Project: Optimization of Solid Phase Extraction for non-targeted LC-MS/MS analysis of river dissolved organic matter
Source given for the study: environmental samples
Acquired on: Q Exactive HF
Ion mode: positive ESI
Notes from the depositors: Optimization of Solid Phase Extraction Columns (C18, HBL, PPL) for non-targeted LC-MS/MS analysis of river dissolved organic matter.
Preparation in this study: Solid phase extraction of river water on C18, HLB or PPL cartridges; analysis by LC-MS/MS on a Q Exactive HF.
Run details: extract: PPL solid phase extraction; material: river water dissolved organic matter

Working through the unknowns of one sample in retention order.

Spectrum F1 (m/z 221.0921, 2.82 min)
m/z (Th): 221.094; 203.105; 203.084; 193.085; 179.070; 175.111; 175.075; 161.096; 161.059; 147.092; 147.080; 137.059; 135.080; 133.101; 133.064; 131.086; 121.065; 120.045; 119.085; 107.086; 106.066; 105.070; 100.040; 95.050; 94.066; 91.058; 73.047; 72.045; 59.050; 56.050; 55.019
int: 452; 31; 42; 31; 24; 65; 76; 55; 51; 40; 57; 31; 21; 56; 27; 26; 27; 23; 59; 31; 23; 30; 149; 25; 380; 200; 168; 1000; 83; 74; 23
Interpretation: C11H13N2O3+; most likely C11H12N2O3 as [M+H]+. No structure assigned. Confidence 0.86.
Assigned peaks: m/z 56.050 C3H6N+; m/z 59.050 C3H7O+; m/z 72.045 C3H6NO+; m/z 94.066 C6H8N+; m/z 100.040 C4H6NO2+; m/z 119.085 C9H11+; m/z 133.101 C10H13+ loss of CN2O3; m/z 147.080 C10H11O+ loss of CH2N2O2; m/z 147.092 C9H11N2+ loss of C2H2O3; m/z 161.059 C10H9O2+ loss of CH4N2O; m/z 221.094 C11H13N2O3+ precursor

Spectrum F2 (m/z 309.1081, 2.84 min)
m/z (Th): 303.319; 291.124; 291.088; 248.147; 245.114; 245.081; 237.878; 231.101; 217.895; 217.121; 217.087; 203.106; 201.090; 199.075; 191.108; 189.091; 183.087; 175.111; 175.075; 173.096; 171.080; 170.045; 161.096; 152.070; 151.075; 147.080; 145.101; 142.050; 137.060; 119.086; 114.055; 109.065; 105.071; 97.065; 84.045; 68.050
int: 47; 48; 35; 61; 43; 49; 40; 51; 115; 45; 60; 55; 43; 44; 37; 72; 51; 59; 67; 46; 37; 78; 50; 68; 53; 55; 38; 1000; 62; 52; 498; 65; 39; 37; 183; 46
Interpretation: Formula candidates: C14H17N2O6+ (score 0.62, explains 65%). If right, neutral C14H16N2O6, [M+H]+. Assuming C14H17N2O6+: fragment formulas: 217.087 C13H13O3+, 201.090 C13H13O2+, 199.075 C13H11O2+, 189.091 C12H13O2+, 175.111 C12H15O+, 173.096 C12H13O+, 170.045 C7H8NO4+, 161.096 C11H13O+, 152.070 C8H10NO2+, 151.075 C9H11O2+, 147.080 C10H11O+, 142.050 C6H8NO3+, 137.060 C8H9O2+, 119.086 C9H11+, 114.055 C5H8NO2+, 109.065 C7H9O+, 84.045 C4H6NO+, 68.050 C4H6N+.

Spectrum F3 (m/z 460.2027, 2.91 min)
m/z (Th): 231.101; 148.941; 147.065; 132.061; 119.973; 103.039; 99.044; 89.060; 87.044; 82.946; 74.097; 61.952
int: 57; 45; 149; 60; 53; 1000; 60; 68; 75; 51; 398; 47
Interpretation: Tentative composition C17H34NO13+. Confidence 0.71.
Assigned peaks: m/z 87.044 C4H7O2+; m/z 89.060 C4H9O2+; m/z 99.044 C5H7O2+; m/z 103.039 C4H7O3+; m/z 147.065 C6H11O4+

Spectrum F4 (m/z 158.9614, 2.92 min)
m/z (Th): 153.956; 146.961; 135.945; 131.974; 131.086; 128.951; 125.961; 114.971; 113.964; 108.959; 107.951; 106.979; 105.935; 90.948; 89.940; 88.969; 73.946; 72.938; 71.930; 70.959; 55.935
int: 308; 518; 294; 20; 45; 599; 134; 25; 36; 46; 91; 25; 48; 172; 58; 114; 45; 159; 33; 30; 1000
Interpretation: Likely inorganic or metal-containing ion. Confidence 0.80.

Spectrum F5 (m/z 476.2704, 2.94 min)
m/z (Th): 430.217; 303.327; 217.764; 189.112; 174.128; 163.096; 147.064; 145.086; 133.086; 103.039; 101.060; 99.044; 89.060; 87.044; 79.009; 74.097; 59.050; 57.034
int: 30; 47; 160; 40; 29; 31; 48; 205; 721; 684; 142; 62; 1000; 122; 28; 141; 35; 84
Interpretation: C19H42NO12+; most likely C19H38O12 as [M+NH4]+. No structure assigned. Confidence 0.85.
Assigned peaks: m/z 57.034 C3H5O+; m/z 87.044 C4H7O2+; m/z 89.060 C4H9O2+; m/z 99.044 C5H7O2+; m/z 101.060 C5H9O2+; m/z 103.039 C4H7O3+; m/z 133.086 C6H13O3+; m/z 145.086 C7H13O3+

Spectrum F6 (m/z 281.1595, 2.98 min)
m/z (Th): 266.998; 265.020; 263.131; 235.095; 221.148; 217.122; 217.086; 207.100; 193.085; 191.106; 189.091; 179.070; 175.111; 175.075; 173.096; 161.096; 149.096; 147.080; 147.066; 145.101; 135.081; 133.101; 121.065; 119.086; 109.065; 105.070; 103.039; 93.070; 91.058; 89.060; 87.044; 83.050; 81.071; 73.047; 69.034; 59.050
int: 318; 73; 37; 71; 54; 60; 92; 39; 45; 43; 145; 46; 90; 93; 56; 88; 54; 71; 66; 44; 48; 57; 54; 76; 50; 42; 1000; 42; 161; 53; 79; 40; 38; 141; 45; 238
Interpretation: C12H25O7+; most likely C12H24O7 as [M+H]+. No structure assigned. Confidence 0.77.
Assigned peaks: m/z 59.050 C3H7O+; m/z 69.034 C4H5O+; m/z 83.050 C5H7O+; m/z 87.044 C4H7O2+; m/z 89.060 C4H9O2+; m/z 93.070 C7H9+; m/z 103.039 C4H7O3+; m/z 105.070 C8H9+; m/z 109.065 C7H9O+; m/z 119.086 C9H11+; m/z 121.065 C8H9O+; m/z 133.101 C10H13+; m/z 135.081 C9H11O+; m/z 145.101 C11H13+; m/z 147.066 C6H11O4+; m/z 147.080 C10H11O+; m/z 149.096 C10H13O+; m/z 161.096 C11H13O+; m/z 179.070 C10H11O3+; m/z 191.106 C12H15O2+ loss of H10O5; m/z 193.085 C11H13O3+ loss of CH12O4

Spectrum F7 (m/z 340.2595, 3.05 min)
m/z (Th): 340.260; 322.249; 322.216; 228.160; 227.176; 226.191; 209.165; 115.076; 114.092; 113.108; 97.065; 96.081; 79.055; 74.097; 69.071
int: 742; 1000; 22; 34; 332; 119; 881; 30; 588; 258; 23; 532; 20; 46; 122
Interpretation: [M+H]+ of C18H33N3O3, probably O=C1CCCCCNC(=O)CCCCCNC(=O)CCCCCN1. Likely class: Lactams. Confidence 0.75.
Assigned peaks: m/z 69.071 C5H9+; m/z 74.097 C4H12N+; m/z 96.081 C6H10N+; m/z 113.108 C6H13N2+; m/z 114.092 C6H12NO+; m/z 209.165 C12H21N2O+; m/z 226.191 C12H24N3O+; m/z 227.176 C12H23N2O2+; m/z 322.249 C18H32N3O2+ loss of H2O; m/z 340.260 C18H34N3O3+ precursor
Candidates for C18H33N3O3 [M+H]+, with the chance of each: O=C1CCCCCNC(=O)CCCCCNC(=O)CCCCCN1, p=0.75; other, p=0.25

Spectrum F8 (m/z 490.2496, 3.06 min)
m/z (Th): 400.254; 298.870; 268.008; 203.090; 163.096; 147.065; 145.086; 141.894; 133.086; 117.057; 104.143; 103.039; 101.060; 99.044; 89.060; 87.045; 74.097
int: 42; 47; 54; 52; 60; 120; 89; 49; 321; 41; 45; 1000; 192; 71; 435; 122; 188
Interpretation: C19H40NO13+; most likely C19H36O13 as [M+NH4]+. No structure assigned. Confidence 0.75.
Assigned peaks: m/z 87.045 C4H7O2+; m/z 89.060 C4H9O2+; m/z 99.044 C5H7O2+; m/z 101.060 C5H9O2+; m/z 103.039 C4H7O3+; m/z 133.086 C6H13O3+; m/z 145.086 C7H13O3+; m/z 147.065 C6H11O4+; m/z 163.096 C7H15O4+; m/z 400.254 C17H38NO9+ loss of C2H2O4

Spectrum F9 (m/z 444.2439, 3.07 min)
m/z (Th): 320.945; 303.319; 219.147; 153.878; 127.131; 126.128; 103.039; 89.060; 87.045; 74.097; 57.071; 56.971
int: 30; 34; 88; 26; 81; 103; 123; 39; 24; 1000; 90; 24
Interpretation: Formula candidates: C18H38NO11+ (score 0.59, explains 59%). Assuming C18H38NO11+: main product ions: 103.039 C4H7O3+, 57.071 C4H9+.

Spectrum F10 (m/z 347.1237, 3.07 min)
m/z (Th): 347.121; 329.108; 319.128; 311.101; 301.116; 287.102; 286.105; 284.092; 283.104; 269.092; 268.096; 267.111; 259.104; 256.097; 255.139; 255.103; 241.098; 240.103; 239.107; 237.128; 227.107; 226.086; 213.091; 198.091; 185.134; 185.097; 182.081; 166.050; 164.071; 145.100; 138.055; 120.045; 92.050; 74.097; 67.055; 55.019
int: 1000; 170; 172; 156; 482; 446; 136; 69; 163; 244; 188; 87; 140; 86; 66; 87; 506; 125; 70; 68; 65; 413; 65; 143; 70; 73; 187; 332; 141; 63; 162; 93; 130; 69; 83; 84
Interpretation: Neutral losses: CO to 319.128, C2H4O2 to 287.102. Fragments with one fitting formula: 138.055 C7H8NO2+, 92.050 C6H6N+.

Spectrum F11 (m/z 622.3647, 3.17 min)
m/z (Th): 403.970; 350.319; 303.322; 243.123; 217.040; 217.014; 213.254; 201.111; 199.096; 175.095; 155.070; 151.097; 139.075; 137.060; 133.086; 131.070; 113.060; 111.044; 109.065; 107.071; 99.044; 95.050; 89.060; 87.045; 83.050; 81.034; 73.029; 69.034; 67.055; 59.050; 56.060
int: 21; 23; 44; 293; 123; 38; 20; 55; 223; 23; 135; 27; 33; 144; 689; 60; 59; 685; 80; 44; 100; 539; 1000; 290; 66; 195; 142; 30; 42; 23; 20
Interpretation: Tentative composition C26H56NO15+. The call may need more than this one scan. Confidence 0.50.
Assigned peaks: m/z 67.055 C5H7+; m/z 73.029 C3H5O2+; m/z 81.034 C5H5O+; m/z 83.050 C5H7O+; m/z 87.045 C4H7O2+; m/z 89.060 C4H9O2+; m/z 95.050 C6H7O+; m/z 99.044 C5H7O2+; m/z 107.071 C4H11O3+; m/z 109.065 C7H9O+; m/z 111.044 C6H7O2+; m/z 113.060 C6H9O2+; m/z 131.070 C6H11O3+; m/z 133.086 C6H13O3+; m/z 137.060 C8H9O2+; m/z 155.070 C8H11O3+; m/z 199.096 C10H15O4+; m/z 201.111 C10H17O4+; m/z 243.123 C12H19O5+

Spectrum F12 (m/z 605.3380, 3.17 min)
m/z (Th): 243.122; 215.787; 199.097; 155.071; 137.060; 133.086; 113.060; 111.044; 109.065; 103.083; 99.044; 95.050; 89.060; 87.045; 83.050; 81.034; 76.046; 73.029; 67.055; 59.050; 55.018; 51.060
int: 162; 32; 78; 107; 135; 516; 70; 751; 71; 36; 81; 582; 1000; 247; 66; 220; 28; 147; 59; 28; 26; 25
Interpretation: Formula candidates: C26H53O15+ (score 0.87, explains 87%). If right, neutral C26H52O15, [M+H]+. Assuming C26H53O15+: assigned ions: 243.122 C12H19O5+, 199.097 C10H15O4+, 155.071 C8H11O3+, 137.060 C8H9O2+, 133.086 C6H13O3+, 113.060 C6H9O2+, 111.044 C6H7O2+, 109.065 C7H9O+, 99.044 C5H7O2+, 95.050 C6H7O+, 89.060 C4H9O2+, 87.045 C4H7O2+, 83.050 C5H7O+, 81.034 C5H5O+, 73.029 C3H5O2+, 67.055 C5H7+.

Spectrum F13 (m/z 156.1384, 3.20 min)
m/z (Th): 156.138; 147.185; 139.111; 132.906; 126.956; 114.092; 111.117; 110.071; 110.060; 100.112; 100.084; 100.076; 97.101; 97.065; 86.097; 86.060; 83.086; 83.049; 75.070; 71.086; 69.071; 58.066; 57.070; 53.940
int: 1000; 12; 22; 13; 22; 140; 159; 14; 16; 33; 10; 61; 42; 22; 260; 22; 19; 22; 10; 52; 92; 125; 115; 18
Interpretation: Likely the lipid FA 9:1 amide (C9H17NO, [M+H]+). Confidence 0.78.
Assigned peaks: m/z 57.070 C4H9+ loss of C5H9NO; m/z 58.066 C3H8N+ loss of C6H10O; m/z 69.071 C5H9+ loss of C4H9NO; m/z 71.086 C5H11+ loss of C4H7NO; m/z 83.049 C5H7O+ loss of C4H11N; m/z 83.086 C6H11+ loss of C3H7NO; m/z 86.060 C4H8NO+ loss of C5H10; m/z 86.097 C5H12N+ loss of C4H6O; m/z 97.065 C6H9O+ loss of C3H9N; m/z 97.101 C7H13+ loss of C2H5NO; m/z 100.076 C5H10NO+ loss of C4H8; m/z 100.112 C6H14N+ loss of C3H4O; m/z 111.117 C8H15+ loss of CH3NO; m/z 114.092 C6H12NO+ loss of C3H6; m/z 156.138 C9H18NO+ precursor

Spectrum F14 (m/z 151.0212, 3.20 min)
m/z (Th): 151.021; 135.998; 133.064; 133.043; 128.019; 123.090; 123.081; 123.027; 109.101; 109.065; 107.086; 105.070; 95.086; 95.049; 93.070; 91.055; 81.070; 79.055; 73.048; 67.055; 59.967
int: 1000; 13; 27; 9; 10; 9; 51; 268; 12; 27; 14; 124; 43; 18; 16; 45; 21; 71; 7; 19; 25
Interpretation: Tentative composition C8H7OS+. Confidence 0.54.
Assigned peaks: m/z 79.055 C6H7+ loss of C2OS; m/z 91.055 C7H7+ loss of COS; m/z 123.027 C7H7S+ loss of CO; m/z 151.021 C8H7OS+ precursor
Candidates for C8H8O2S [M+H-H2O]+, with the chance of each: 2-methylsulfanylbenzoic acid, CSc1ccccc1C(=O)O, p=0.33; other, p=0.67

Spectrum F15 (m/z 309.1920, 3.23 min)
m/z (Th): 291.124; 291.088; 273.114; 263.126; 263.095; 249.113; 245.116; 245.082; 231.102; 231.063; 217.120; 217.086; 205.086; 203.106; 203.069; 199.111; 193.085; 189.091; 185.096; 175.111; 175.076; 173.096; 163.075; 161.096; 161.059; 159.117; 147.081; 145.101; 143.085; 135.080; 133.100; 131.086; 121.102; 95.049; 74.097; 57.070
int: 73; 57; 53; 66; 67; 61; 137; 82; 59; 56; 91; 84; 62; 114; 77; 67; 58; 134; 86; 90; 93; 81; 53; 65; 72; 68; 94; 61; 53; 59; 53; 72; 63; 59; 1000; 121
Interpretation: Fragments with one fitting formula: 173.096 C12H13O+, 161.096 C11H13O+, 159.117 C12H15+, 135.080 C9H11O+, 95.049 C6H7O+, 57.070 C4H9+.
